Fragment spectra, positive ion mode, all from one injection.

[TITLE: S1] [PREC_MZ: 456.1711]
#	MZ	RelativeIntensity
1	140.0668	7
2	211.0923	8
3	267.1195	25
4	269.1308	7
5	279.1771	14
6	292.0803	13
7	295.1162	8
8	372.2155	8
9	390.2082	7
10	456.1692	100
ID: Ion C17H31N5NaO4S2+, likely [M+Na]+ of C17H31N5O4S2; structure open. Another ion of the same compound would help confirm this. It comes off at 0.5 min.
Annotated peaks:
  390.2082 C17H29N5NaO4+ (loss of H2S2)
  456.1692 precursor

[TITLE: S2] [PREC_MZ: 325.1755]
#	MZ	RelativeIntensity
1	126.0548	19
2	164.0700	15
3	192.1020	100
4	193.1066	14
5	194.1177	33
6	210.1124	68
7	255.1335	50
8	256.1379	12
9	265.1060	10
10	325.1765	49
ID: Ranked ion formulas (unconfirmed): C16H25N2O5+ 0.78. Top candidate: [M+H]+ of C16H24N2O5. Under C16H25N2O5+: peaks explained: 265.1060 C14H17O5+, 255.1335 C12H19N2O4+, 210.1124 C11H16NO3+, 194.1177 C11H16NO2+, 192.1020 C11H14NO2+, 164.0700 C9H10NO2+, 126.0548 C6H8NO2+. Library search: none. It comes off at 2.7 min.

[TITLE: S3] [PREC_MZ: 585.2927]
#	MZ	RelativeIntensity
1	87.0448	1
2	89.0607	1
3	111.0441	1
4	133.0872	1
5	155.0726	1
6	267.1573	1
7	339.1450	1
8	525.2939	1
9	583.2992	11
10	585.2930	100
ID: By mass alone: 89.0607 C4H9O2+, 87.0448 C4H7O2+. No formula scored well. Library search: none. It comes off at 3.8 min.

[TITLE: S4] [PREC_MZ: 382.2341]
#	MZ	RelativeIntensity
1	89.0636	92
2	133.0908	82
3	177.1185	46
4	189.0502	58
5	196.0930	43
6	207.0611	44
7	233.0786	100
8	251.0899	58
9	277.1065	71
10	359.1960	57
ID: Best ion formula, uncertain: C19H32N3O5+. Another ion of the same compound would help confirm this. It comes off at 4.1 min.

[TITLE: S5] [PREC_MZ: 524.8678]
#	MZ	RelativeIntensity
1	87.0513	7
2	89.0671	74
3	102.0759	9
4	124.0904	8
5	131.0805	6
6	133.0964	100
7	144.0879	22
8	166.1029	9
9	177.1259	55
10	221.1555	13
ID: By mass alone: 133.0964 C5H13N2O2+, 131.0805 C5H11N2O2+. No formula scored well. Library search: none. It comes off at 4.5 min.

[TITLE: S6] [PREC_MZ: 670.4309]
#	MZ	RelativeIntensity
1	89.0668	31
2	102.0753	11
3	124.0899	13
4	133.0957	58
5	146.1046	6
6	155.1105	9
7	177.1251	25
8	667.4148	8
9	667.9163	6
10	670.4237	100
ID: By mass alone: 133.0957 C5H13N2O2+. No formula scored well. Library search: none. It comes off at 4.7 min.

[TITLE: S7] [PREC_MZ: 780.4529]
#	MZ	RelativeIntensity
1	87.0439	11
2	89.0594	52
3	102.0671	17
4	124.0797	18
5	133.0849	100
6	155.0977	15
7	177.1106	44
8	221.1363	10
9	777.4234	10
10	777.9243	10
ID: By mass alone: 89.0594 C4H9O2+, 87.0439 C4H7O2+. No formula scored well. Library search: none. It comes off at 4.9 min.

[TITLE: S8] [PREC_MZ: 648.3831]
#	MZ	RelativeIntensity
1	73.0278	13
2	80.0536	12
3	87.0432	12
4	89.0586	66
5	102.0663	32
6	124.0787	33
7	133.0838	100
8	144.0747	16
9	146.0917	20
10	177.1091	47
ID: By mass alone: 89.0586 C4H9O2+, 87.0432 C4H7O2+, 73.0278 C3H5O2+. No formula scored well. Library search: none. It comes off at 5.3 min.

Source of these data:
Sample origin: Homo sapiens
Mass spectrometer: maXis
Sample: material: feces (swab extract); extract: 90% ethanol, resuspended in 50% methanol; method: C18 RP-UHPLC, positive ESI, Bruker maXis Impact HD
Study: feeding study
Repository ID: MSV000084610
